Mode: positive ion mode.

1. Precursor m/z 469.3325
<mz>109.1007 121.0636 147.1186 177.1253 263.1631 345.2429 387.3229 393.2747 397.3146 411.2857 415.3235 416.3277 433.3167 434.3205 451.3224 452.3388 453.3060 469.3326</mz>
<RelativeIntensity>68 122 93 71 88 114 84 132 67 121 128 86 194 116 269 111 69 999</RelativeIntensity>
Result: Best ion formula, uncertain: C30H45O4+. Confidence 0.69. Retention 6.6 min.
Peaks:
109.1007 C8H13+
121.0636 C8H9O+
177.1253 C12H17O+
263.1631 C16H23O3+
345.2429 C22H33O3+ loss of C8H12O
387.3229 C26H43O2+ loss of C4H2O2
393.2747 C27H37O2+ loss of C3H8O2
411.2857 C27H39O3+ loss of C3H6O
415.3235 C27H43O3+ loss of C3H2O
451.3224 C30H43O3+ loss of H2O
469.3326 C30H45O4+ (precursor)

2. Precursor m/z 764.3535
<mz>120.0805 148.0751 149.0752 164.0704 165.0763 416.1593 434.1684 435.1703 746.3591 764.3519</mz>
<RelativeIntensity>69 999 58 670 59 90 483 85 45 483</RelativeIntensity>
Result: Ion C44H50N3O9+, likely [M+H]+ of C44H49N3O9; structure open. Confidence 0.71. Retention 6.7 min.
Peaks:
120.0805 C8H10N+
148.0751 C9H10NO+
164.0704 C9H10NO2+
434.1684 C24H24N3O5+
764.3519 C44H50N3O9+ (precursor)

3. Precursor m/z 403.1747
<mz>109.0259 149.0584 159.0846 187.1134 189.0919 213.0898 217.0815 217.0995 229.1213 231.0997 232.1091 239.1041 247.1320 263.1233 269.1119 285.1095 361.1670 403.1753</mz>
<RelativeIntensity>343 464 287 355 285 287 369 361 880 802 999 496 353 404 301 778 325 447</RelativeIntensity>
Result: Best ion formula, uncertain: C22H27O7+. Confidence 0.85. Retention 6.7 min.
Peaks:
149.0584 C9H9O2+
187.1134 C13H15O+
189.0919 C12H13O2+
213.0898 C14H13O2+ loss of C8H14O5
217.0995 C17H13+ loss of C5H14O7
229.1213 C15H17O2+ loss of C7H10O5
231.0997 C14H15O3+ loss of C8H12O4
239.1041 C16H15O2+ loss of C6H12O5
247.1320 C15H19O3+ loss of C7H8O4
285.1095 C17H17O4+ loss of C5H10O3
361.1670 C20H25O6+ loss of C2H2O
403.1753 C22H27O7+ (precursor)

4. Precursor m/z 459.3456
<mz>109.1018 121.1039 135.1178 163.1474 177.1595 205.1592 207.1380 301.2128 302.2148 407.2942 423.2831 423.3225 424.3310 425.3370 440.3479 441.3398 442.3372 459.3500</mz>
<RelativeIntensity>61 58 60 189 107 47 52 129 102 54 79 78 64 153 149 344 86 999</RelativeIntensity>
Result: Best ion formula, uncertain: C29H47O4+. Confidence 0.81. Retention 6.8 min.
Peaks:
109.1018 C8H13+
135.1178 C10H15+
163.1474 C12H19+
205.1592 C14H21O+
207.1380 C13H19O2+
301.2128 C20H29O2+ loss of C9H18O2
407.2942 C28H39O2+ loss of CH8O2
423.3225 C29H43O2+ loss of 2 H2O
441.3398 C29H45O3+ loss of H2O
459.3500 C29H47O4+ (precursor)

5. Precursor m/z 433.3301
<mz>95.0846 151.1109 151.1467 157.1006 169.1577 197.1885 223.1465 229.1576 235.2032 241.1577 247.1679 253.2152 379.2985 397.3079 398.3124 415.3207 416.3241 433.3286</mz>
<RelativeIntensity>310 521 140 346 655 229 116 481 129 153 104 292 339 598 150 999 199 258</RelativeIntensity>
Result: Best ion formula, uncertain: C27H45O4+. Confidence 0.84. Retention 6.8 min.
Peaks:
95.0846 C7H11+
151.1109 C10H15O+
151.1467 C11H19+
157.1006 C12H13+
169.1577 C11H21O+
197.1885 C13H25O+
223.1465 C17H19+
229.1576 C16H21O+
235.2032 C16H27O+ loss of C11H18O3
247.1679 C16H23O2+ loss of C11H22O2
253.2152 C16H29O2+ loss of C11H16O2
379.2985 C27H39O+ loss of 3 H2O
397.3079 C27H41O2+ loss of 2 H2O
415.3207 C27H43O3+ loss of H2O
433.3286 C27H45O4+ (precursor)

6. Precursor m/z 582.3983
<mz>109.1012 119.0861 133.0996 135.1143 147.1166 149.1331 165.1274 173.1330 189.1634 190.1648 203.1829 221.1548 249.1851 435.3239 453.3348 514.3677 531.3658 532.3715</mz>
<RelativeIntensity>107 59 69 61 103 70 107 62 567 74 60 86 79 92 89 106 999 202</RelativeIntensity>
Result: Ion C32H56NO8+, likely [M+NH4]+ of C32H52O8; structure open. Retention 6.8 min.

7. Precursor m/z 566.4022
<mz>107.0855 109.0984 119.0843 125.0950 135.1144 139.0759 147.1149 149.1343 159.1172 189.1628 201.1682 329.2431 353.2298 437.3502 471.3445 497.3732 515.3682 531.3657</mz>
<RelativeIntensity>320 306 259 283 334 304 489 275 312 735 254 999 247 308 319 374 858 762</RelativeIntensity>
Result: Precursor loses H2O + NH3 to 531.3657. Formula candidates: C30H57NNaO7+, score 0.11. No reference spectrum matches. Retention 6.8 min.

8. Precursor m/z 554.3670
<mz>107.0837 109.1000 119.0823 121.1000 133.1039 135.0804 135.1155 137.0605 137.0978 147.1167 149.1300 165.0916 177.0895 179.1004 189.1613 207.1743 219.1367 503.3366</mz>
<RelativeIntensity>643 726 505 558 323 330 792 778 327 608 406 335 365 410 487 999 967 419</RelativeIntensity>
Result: Best ion formula, uncertain: C30H52NO8+. A better scan would help confirm this. Confidence 0.77. Retention 6.8 min.
Peaks:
107.0837 C8H11+
109.1000 C8H13+
135.0804 C9H11O+
135.1155 C10H15+
137.0605 C8H9O2+
147.1167 C11H15+
165.0916 C10H13O2+
177.0895 C11H13O2+
189.1613 C14H21+
207.1743 C14H23O+
219.1367 C14H19O2+

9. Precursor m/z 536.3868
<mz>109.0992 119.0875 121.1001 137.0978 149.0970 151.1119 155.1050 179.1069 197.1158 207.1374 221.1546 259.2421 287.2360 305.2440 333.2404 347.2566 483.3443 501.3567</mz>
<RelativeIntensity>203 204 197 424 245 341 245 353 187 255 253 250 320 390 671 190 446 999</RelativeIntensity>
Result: No confident formula. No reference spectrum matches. Retention 6.8 min.

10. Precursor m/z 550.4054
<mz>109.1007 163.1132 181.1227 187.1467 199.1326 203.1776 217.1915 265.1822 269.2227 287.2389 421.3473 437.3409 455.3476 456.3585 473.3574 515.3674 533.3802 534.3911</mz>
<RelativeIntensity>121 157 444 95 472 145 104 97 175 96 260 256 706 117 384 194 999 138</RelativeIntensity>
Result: Precursor loses NH3 to 533.3802, H2O + NH3 to 515.3674. Formula candidates: C27H56N3O8+, score 0.55; C32H56NO6+, score 0.25. Top candidate: [M+NH4]+ of C27H52N2O8. If C27H56N3O8+: assigned ions: 533.3802 C27H53N2O8+, 515.3674 C27H51N2O7+, 473.3574 C25H49N2O6+, 455.3476 C25H47N2O5+, 437.3409 C25H45N2O4+, 421.3473 C23H49O6+, 287.2389 C20H31O+, 217.1915 C11H25N2O2+, 203.1776 C15H23+, 199.1326 C11H19O3+, 187.1467 C14H19+, 181.1227 C11H17O2+, 163.1132 C11H15O+, 109.1007 C8H13+. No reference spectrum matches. Retention 6.9 min.

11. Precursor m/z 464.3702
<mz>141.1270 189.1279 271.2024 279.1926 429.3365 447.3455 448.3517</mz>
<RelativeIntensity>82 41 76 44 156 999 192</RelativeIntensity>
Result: Ion C28H50NO4+, likely [M+NH4]+ of C28H46O4; structure open. Confidence 0.78. Retention 6.9 min.
Peaks:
141.1270 C9H17O+
189.1279 C13H17O+
279.1926 C17H27O3+ loss of C11H23NO
429.3365 C28H45O3+ loss of H2O + NH3
447.3455 C28H47O4+ loss of NH3

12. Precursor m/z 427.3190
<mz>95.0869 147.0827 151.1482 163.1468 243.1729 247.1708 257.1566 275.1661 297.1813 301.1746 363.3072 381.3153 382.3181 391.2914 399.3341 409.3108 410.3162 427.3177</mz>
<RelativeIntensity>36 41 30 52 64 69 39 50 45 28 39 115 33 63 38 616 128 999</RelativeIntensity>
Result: Ion C28H43O3+, likely [M+H]+ of C28H42O3; structure open. Confidence 0.73. Retention 6.9 min.
Peaks:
95.0869 C7H11+
151.1482 C11H19+
163.1468 C12H19+
243.1729 C17H23O+ loss of C11H20O2
247.1708 C16H23O2+ loss of C12H20O
275.1661 C17H23O3+ loss of C11H20
297.1813 C20H25O2+ loss of C8H18O
363.3072 C27H39+ loss of CH2O2 + H2O
381.3153 C27H41O+ loss of CH2O2
409.3108 C28H41O2+ loss of H2O
427.3177 C28H43O3+ (precursor)

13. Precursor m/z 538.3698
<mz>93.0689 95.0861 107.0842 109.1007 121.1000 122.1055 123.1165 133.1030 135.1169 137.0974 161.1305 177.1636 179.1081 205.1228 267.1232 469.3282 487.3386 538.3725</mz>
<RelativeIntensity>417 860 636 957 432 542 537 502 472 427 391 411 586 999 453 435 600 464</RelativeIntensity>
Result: Best ion formula, uncertain: C30H52NO7+. A better scan would help confirm this. Confidence 0.76. Retention 6.9 min.
Peaks:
93.0689 C7H9+
95.0861 C7H11+
107.0842 C8H11+
109.1007 C8H13+
123.1165 C9H15+
135.1169 C10H15+
137.0974 C9H13O+
177.1636 C13H21+
179.1081 C11H15O2+
205.1228 C13H17O2+
267.1232 C14H19O5+
538.3725 C30H52NO7+ (precursor)

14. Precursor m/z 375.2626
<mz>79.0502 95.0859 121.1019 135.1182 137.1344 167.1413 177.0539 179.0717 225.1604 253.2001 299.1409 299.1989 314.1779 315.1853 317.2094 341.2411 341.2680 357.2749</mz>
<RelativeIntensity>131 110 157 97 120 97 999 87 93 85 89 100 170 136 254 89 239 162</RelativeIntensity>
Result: Small ions: 135.1182 C10H15+, 95.0859 C7H11+. Formula candidates: C22H35N2O3+, score 0.20. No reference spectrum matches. Retention 7.0 min.

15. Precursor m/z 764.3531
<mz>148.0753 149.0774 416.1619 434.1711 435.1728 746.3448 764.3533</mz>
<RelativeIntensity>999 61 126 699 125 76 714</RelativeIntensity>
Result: Ion C44H50N3O9+, likely [M+H]+ of C44H49N3O9; structure open. Confidence 0.77. Retention 7.0 min.
Peaks:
148.0753 C9H10NO+
746.3448 C44H48N3O8+ loss of H2O
764.3533 C44H50N3O9+ (precursor)

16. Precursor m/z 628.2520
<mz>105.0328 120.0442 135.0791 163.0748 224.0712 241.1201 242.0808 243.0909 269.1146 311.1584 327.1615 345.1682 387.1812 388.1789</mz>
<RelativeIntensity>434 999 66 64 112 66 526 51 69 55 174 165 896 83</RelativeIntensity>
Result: Formula candidates: C36H38NO9+, score 0.09. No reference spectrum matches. Retention 7.1 min.

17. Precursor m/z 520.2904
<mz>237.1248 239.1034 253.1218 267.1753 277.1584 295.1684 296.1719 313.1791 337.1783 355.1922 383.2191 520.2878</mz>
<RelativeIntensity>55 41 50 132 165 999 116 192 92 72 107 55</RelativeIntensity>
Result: Ion C28H42NO8+, likely [M+NH4]+ of C28H38O8; structure open. Confidence 0.81. Retention 7.1 min.
Peaks:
237.1248 C17H17O+
239.1034 C16H15O2+
253.1218 C17H17O2+
267.1753 C19H23O+
277.1584 C20H21O+
295.1684 C20H23O2+
313.1791 C20H25O3+
383.2191 C24H31O4+ loss of C4H11NO4
520.2878 C28H42NO8+ (precursor)

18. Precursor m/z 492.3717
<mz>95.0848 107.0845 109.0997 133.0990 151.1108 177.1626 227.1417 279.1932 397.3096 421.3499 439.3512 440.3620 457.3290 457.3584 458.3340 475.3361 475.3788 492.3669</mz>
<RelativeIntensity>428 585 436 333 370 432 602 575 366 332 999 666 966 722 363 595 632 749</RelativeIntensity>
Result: Best ion formula, uncertain: C29H50NO5+. A better scan would help confirm this. Confidence 0.67. Retention 7.1 min.
Peaks:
95.0848 C7H11+
107.0845 C8H11+
109.0997 C8H13+
151.1108 C10H15O+
177.1626 C13H21+
227.1417 C16H19O+
279.1932 C17H27O3+
397.3096 C27H41O2+ loss of C2H9NO3
457.3290 C29H45O4+ loss of H2O + NH3
475.3361 C29H47O5+ loss of NH3
492.3669 C29H50NO5+ (precursor)

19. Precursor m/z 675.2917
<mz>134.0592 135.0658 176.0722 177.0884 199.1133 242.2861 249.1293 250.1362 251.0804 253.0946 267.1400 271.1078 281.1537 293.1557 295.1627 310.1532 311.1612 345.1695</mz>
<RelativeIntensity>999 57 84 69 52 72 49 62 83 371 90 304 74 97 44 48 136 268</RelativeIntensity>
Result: No confident formula. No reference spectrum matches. Retention 7.2 min.

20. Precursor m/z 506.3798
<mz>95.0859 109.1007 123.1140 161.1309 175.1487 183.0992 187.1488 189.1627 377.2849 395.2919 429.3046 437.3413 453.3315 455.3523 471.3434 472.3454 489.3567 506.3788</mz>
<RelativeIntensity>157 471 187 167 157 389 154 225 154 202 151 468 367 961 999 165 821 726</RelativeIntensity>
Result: Best ion formula, uncertain: C30H52NO5+. Confidence 0.75. Retention 7.2 min.
Peaks:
95.0859 C7H11+
109.1007 C8H13+
175.1487 C13H19+
183.0992 C10H15O3+
187.1488 C14H19+
189.1627 C14H21+
377.2849 C27H37O+ loss of C3H15NO4
395.2919 C27H39O2+ loss of C3H13NO3
453.3315 C30H45O3+ loss of 2 H2O + NH3
471.3434 C30H47O4+ loss of H2O + NH3
489.3567 C30H49O5+ loss of NH3
506.3788 C30H52NO5+ (precursor)

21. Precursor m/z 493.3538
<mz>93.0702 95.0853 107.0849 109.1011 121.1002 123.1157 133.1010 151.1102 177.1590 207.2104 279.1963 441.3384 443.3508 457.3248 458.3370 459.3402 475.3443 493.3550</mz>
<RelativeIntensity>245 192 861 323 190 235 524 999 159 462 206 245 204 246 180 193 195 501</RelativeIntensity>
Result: Precursor loses H2O to 475.3443. Small ions: 93.0702 C7H9+. No confident formula. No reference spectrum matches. Retention 7.2 min.

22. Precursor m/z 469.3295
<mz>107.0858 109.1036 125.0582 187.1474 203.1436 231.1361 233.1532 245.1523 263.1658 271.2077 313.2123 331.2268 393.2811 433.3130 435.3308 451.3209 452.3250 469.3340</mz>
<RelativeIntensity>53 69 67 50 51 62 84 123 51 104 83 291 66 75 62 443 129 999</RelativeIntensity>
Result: Best ion formula, uncertain: C30H45O4+. Confidence 0.61. Retention 7.2 min.
Peaks:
107.0858 C8H11+
125.0582 C7H9O2+
187.1474 C14H19+
203.1436 C14H19O+
231.1361 C15H19O2+
233.1532 C15H21O2+
245.1523 C16H21O2+
263.1658 C16H23O3+
271.2077 C19H27O+ loss of C11H18O3
313.2123 C21H29O2+ loss of C9H16O2
331.2268 C21H31O3+ loss of C9H14O
393.2811 C27H37O2+ loss of C3H8O2
433.3130 C30H41O2+ loss of 2 H2O
451.3209 C30H43O3+ loss of H2O
469.3340 C30H45O4+ (precursor)

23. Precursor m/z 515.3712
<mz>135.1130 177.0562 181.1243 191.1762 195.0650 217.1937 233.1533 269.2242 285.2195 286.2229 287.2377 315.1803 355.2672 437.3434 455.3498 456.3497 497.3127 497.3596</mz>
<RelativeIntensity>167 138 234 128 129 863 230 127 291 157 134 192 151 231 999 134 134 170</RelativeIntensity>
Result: Precursor loses H2O to 497.3596, C2H4O2 to 455.3498. No confident formula. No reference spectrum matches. Retention 7.2 min.

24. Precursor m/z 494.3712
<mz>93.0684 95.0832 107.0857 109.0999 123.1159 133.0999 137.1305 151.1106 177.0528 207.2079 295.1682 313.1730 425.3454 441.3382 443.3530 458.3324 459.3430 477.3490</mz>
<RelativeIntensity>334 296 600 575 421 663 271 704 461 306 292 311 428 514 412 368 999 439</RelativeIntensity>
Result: No confident formula. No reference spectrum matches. Retention 7.3 min.

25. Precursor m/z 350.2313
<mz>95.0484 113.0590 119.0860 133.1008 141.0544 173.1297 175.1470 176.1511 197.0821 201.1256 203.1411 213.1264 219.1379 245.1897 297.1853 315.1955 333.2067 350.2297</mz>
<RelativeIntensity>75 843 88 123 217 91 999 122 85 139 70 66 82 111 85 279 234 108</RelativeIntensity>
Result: Best ion formula, uncertain: C20H32NO4+. Confidence 0.88. Retention 7.3 min.
Peaks:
95.0484 C6H7O+
113.0590 C6H9O2+
119.0860 C9H11+
141.0544 C7H9O3+
175.1470 C13H19+ loss of C7H13NO4
197.0821 C10H13O4+ loss of C10H19N
201.1256 C14H17O+ loss of C6H15NO3
203.1411 C14H19O+ loss of C6H13NO3
219.1379 C14H19O2+ loss of C6H13NO2
245.1897 C17H25O+ loss of C3H7NO3
297.1853 C20H25O2+ loss of 2 H2O + NH3
315.1955 C20H27O3+ loss of H2O + NH3
333.2067 C20H29O4+ loss of NH3
350.2297 C20H32NO4+ (precursor)

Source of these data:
Species: Euphorbia milii
Acquired on: Maxis II q-TOF
Preparation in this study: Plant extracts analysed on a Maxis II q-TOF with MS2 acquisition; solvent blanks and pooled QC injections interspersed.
Title: Various plant parts
Keywords: Euphorbia, LC-MS
